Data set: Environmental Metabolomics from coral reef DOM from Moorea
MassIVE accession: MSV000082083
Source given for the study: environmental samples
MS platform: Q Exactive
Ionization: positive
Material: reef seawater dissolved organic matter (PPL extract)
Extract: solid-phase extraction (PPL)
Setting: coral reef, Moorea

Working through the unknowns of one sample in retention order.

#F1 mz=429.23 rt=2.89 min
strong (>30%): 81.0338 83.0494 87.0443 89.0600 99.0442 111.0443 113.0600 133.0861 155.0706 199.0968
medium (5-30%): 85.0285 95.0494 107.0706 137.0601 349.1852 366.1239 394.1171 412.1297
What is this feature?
Low-mass fragments fit 155.0706 C8H11O3+, 137.0601 C8H9O2+, 133.0861 C6H13O3+, 113.0600 C6H9O2+, 111.0443 C6H7O2+, 107.0706 C4H11O3+, 99.0442 C5H7O2+, 95.0494 C6H7O+, 89.0600 C4H9O2+, 87.0443 C4H7O2+, 85.0285 C4H5O2+, 83.0494 C5H7O+, 81.0338 C5H5O+. No confident formula. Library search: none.

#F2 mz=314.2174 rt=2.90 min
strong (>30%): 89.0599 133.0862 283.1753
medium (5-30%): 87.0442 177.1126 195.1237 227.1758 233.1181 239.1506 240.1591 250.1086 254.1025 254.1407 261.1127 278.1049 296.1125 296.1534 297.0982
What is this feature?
Low-mass fragments fit 89.0599 C4H9O2+, 87.0442 C4H7O2+. No confident formula. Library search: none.

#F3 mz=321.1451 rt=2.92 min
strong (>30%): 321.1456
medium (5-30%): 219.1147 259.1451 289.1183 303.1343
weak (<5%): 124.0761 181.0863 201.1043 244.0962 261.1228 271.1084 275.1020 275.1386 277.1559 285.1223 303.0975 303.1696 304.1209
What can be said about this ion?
Low-mass fragments fit 124.0761 C7H10NO+. No confident formula. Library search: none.

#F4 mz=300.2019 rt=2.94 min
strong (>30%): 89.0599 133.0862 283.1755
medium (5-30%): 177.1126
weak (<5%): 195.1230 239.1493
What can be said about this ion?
Low-mass fragments fit 89.0599 C4H9O2+. No confident formula. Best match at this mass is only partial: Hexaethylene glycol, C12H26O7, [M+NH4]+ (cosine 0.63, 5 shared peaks).

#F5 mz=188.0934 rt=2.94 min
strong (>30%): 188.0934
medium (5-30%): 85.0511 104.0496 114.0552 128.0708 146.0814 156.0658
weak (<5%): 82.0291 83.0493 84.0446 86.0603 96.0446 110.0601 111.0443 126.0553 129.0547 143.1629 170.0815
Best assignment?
Low-mass fragments fit 170.0815 C8H12NO3+, 156.0658 C7H10NO3+, 146.0814 C6H12NO3+, 129.0547 C6H9O3+, 128.0708 C6H10NO2+, 126.0553 C6H8NO2+, 114.0552 C5H8NO2+, 111.0443 C6H7O2+, 96.0446 C5H6NO+, 86.0603 C4H8NO+, 84.0446 C4H6NO+, 83.0493 C5H7O+. No confident formula. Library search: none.

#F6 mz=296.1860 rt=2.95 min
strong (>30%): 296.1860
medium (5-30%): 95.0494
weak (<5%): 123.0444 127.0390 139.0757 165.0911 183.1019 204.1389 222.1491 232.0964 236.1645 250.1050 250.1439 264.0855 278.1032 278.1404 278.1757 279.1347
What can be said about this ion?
Low-mass fragments fit 165.0911 C10H13O2+, 139.0757 C8H11O2+, 127.0390 C6H7O3+, 123.0444 C7H7O2+, 95.0494 C6H7O+. No confident formula. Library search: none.

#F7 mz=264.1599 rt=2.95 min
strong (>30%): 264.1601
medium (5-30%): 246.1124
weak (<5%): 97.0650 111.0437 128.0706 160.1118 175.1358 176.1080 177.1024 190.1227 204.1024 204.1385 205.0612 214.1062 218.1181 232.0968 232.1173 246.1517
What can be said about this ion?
Low-mass fragments fit 128.0706 C6H10NO2+, 111.0437 C6H7O2+, 97.0650 C6H9O+. No confident formula. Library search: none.

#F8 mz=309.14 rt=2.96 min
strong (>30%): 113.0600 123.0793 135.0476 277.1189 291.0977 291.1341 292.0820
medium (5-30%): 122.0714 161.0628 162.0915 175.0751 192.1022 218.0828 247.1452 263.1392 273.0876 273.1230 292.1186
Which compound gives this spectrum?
Low-mass fragments fit 122.0714 C6H8N3+. No confident formula. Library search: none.

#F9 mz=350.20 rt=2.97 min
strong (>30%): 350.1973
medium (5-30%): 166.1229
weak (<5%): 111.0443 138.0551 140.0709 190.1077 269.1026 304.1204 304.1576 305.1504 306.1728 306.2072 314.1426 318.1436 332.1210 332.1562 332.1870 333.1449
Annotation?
Low-mass fragments fit 166.1229 C10H16NO+, 140.0709 C7H10NO2+, 138.0551 C7H8NO2+, 111.0443 C6H7O2+. No confident formula. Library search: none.

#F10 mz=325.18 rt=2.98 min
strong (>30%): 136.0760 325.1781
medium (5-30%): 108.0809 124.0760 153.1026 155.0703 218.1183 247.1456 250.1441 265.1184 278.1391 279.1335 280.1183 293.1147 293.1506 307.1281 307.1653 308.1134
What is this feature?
Low-mass fragments fit 155.0703 C8H11O3+, 153.1026 C8H13N2O+, 136.0760 C8H10NO+, 124.0760 C7H10NO+, 108.0809 C7H10N+. No confident formula. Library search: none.

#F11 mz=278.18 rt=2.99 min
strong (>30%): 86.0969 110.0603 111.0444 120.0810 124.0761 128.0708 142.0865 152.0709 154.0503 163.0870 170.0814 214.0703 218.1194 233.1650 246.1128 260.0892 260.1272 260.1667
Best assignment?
Low-mass fragments fit 86.0969 C5H12N+. No confident formula. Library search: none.

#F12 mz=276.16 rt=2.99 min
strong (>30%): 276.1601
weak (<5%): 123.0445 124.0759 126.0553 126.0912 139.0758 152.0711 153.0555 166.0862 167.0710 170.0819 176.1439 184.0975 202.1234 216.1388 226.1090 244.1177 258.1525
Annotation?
Low-mass fragments fit 170.0819 C8H12NO3+, 152.0711 C8H10NO2+, 139.0758 C8H11O2+, 126.0912 C7H12NO+, 126.0553 C6H8NO2+, 124.0759 C7H10NO+, 123.0445 C7H7O2+. No confident formula. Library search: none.

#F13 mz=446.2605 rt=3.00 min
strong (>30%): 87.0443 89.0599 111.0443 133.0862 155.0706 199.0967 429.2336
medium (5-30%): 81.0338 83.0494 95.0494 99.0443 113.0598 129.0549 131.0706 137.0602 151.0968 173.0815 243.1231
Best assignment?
Low-mass fragments fit 173.0815 C8H13O4+, 155.0706 C8H11O3+, 151.0968 C6H15O4+, 137.0602 C8H9O2+, 133.0862 C6H13O3+, 131.0706 C6H11O3+, 129.0549 C6H9O3+, 113.0598 C6H9O2+, 111.0443 C6H7O2+, 99.0443 C5H7O2+, 95.0494 C6H7O+, 89.0599 C4H9O2+, 87.0443 C4H7O2+, 83.0494 C5H7O+, 81.0338 C5H5O+. No confident formula. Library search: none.

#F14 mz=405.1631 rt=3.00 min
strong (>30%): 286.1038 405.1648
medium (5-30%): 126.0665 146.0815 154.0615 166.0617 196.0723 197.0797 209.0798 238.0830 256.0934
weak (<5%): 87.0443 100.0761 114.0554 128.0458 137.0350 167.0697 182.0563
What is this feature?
Low-mass fragments fit 154.0615 C6H8N3O2+, 146.0815 C6H12NO3+, 126.0665 C5H8N3O+, 100.0761 C5H10NO+. No confident formula. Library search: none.

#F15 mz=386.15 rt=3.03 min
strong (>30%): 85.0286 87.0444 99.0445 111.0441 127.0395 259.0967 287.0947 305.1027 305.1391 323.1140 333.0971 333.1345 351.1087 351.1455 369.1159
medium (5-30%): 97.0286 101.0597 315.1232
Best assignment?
Probably not a sample metabolite as such: calcium adduct ion, CaC16H28NO7+.
